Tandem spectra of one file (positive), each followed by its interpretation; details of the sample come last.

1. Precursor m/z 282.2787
69.069 7 C5H9+
81.069 7 C6H9+
83.085 14 C6H11+
95.085 10 C7H11+
97.101 19 C7H13+
100.075 8 C5H10NO+
109.101 8 C8H13+
111.080 6 C7H11O+
111.116 13 C8H15+
114.091 14 C6H12NO+
121.101 8 C9H13+
125.095 6 C8H13O+
128.106 10 C7H14NO+
135.116 12 C10H15+
142.122 8 C8H16NO+
149.132 12 C11H17+
156.138 6 C9H18NO+
163.147 8
177.163 6
247.241 33 C18H31+ (H2O + NH3 lost)
265.252 26 C18H33O+ (NH3 lost)
282.278 100 precursor
Tentatively the lipid FA 18:1 amide (C18H35NO, [M+H]+). Estimated probability 0.52. Elutes at 633 s.

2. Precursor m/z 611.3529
323.085 4 C10H21NaO8P+
367.112 7 C12H25NaO9P+
411.138 48 C14H29NaO10P+
412.141 7
443.333 2
469.349 8 C25H50NaO6+
470.352 2
483.329 2
487.360 4 C25H52NaO7+
513.373 2
531.385 75 C27H56NaO8+ (HPO3 lost)
532.388 22
593.340 6 C27H55NaO10P+ (H2O lost)
594.346 2
611.351 100 precursor
Best ion formula, uncertain: C27H57NaO11P+. Estimated probability 0.60. Elutes at 600 s.
Structure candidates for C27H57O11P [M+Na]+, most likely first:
- CCCCCCCCCCCCCOCCOCCOCCOCCOCCOCCOCCOP(=O)(O)O (in silico), p=0.14
- none of these, p=0.86

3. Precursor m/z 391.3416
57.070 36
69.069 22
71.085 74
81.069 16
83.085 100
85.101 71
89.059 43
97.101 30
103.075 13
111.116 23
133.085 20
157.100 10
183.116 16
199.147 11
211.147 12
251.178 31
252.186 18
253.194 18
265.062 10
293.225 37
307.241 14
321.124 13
Ranked ion formulas (unconfirmed): C22H47O5+, score 0.45. By mass alone: 157.100 C12H13+, 111.116 C8H15+, 103.075 C5H11O2+, 97.101 C7H13+, 89.059 C4H9O2+, 85.101 C6H13+, 83.085 C6H11+, 81.069 C6H9+, 71.085 C5H11+, 69.069 C5H9+, 57.070 C4H9+. Commonly read as 89.059 (polyethylene glycol unit), though other structures fit. Elutes at 626 s.

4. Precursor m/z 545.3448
57.069 9 C4H9+
71.085 18 C5H11+
85.101 16 C6H13+
89.059 61 C4H9O2+
98.984 3
107.070 4 C4H11O3+
124.999 100 C2H6O4P+
133.085 56
134.089 3
143.010 5 C2H8O5P+
169.025 85 C4H10O5P+
177.112 22 C8H17O4+
187.036 7 C4H12O6P+
213.052 23 C6H14O6P+
231.062 11 C6H16O7P+
257.078 21 C8H18O7P+
275.088 9 C8H20O8P+
301.104 8 C10H22O8P+
319.114 9 C10H24O9P+
345.128 3
363.140 52 C12H28O10P+
364.144 5
Tentatively CCCCCCCCCCCCCOCCOCCOCCOCCOCCOCCOP(=O)(O)O or a related isomer (C25H53O10P, [M+H]+). Estimated probability 0.51. Elutes at 602 s.
Structure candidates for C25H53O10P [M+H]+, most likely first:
- CCCCCCCCCCCCCOCCOCCOCCOCCOCCOCCOP(=O)(O)O, p=0.18
- CC(C)CCCCCCCCCCOCCOCCOCCOCCOCCOCCOP(=O)(O)O, p=0.08
- none of these, p=0.74

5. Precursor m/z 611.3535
323.085 5 C10H21NaO8P+
367.111 7 C12H25NaO9P+
411.137 55 C14H29NaO10P+
412.141 7
443.333 3
469.348 7 C25H50NaO6+
470.351 2
483.327 3
487.359 3
513.374 3
531.384 82 C27H56NaO8+ (HPO3 lost)
532.388 23
533.388 2
593.340 6 C27H55NaO10P+ (H2O lost)
611.350 100 precursor
Best ion formula, uncertain: C27H57NaO11P+. Estimated probability 0.60. Elutes at 598 s.
Structure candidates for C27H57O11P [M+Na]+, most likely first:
- CCCCCCCCCCCCCOCCOCCOCCOCCOCCOCCOCCOP(=O)(O)O (in silico), p=0.14
- none of these, p=0.86

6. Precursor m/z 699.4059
261.130 8 C10H22NaO6+
323.085 2
367.111 6
371.031 15
372.033 2
411.137 4 C14H29NaO10P+
455.163 3
499.189 24 C18H37NaO12P+
500.192 5
557.399 7 C29H58NaO8+
558.405 2
571.379 100
572.382 51
573.385 9
619.436 39 C31H64NaO10+ (HPO3 lost)
620.440 14
621.441 2
681.391 4 C31H63NaO12P+ (H2O lost)
699.402 50 precursor
Best ion formula, uncertain: C31H65NaO13P+. This scan alone may not settle the call. Estimated probability 0.73. Elutes at 599 s.
Structure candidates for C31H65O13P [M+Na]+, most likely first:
- CCCCCCCCCCCCCOCCOCCOCCOCCOCCOCCOCCOCCOCCOP(=O)(O)O, p=0.34
- none of these, p=0.66

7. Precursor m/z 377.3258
57.069 14 C4H9+
71.085 30 C5H11+
85.101 27 C6H13+
89.059 100
107.070 14 C4H11O3+
130.086 3
133.085 85
151.096 20 C6H15O4+
177.111 14
195.122 75 C8H19O5+
Tentatively 2-[2-[2-(2-tridecoxyethoxy)ethoxy]ethoxy]ethanol, CCCCCCCCCCCCCOCCOCCOCCOCCO or a related isomer (C21H44O5, [M+H]+). Likely class: Organooxygen compounds. Estimated probability 0.58. Elutes at 614 s.
Structure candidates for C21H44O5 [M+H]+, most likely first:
- 2-[2-[2-(2-tridecoxyethoxy)ethoxy]ethoxy]ethanol, CCCCCCCCCCCCCOCCOCCOCCOCCO, p=0.58
- none of these, p=0.42

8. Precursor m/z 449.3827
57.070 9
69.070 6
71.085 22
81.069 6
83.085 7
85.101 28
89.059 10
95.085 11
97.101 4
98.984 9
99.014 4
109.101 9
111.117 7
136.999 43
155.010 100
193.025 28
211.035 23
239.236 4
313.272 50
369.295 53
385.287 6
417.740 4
Best ion formula, uncertain: C25H53O6+. This scan alone may not settle the call. Much of the strong signal is not assigned to this ion. Elutes at 635 s.

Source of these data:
Source given for the study: environmental samples
Acquired on: LTQ Orbitrap Elite
Sample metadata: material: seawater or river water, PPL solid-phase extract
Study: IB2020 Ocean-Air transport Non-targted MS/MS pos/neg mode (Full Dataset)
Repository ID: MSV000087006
